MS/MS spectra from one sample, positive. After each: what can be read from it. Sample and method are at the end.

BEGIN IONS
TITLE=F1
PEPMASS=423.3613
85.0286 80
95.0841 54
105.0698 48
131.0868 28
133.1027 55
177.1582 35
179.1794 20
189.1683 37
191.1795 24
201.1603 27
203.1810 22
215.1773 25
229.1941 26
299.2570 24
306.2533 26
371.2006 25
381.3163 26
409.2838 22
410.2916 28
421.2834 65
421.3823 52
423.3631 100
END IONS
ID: Small ions: 105.0698 C8H9+, 95.0841 C7H11+, 85.0286 C4H5O2+. Eluted at 8.1 min.

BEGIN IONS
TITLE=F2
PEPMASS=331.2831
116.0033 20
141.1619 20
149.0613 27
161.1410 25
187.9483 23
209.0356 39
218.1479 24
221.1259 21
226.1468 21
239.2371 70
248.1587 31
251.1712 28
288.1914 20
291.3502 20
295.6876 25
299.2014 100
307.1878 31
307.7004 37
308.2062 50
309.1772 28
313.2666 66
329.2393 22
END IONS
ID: Tentative composition C19H39O4+. This scan alone may not settle the call. Some main peaks are unassigned, so the spectrum may be mixed. Eluted at 8.0 min.

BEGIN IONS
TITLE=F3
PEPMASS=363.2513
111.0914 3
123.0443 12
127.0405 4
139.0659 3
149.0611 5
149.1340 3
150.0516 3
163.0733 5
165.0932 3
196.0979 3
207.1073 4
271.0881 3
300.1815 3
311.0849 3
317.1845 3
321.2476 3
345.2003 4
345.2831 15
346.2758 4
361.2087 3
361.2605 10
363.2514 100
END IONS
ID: Tentative composition C22H35O4+. Eluted at 8.1 min.

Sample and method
Organism: Mus musculus
MS platform: maXis
This injection: treatment: Streptococcus with saline; material: feces
Dataset: CalTech murine model autism study
Keywords: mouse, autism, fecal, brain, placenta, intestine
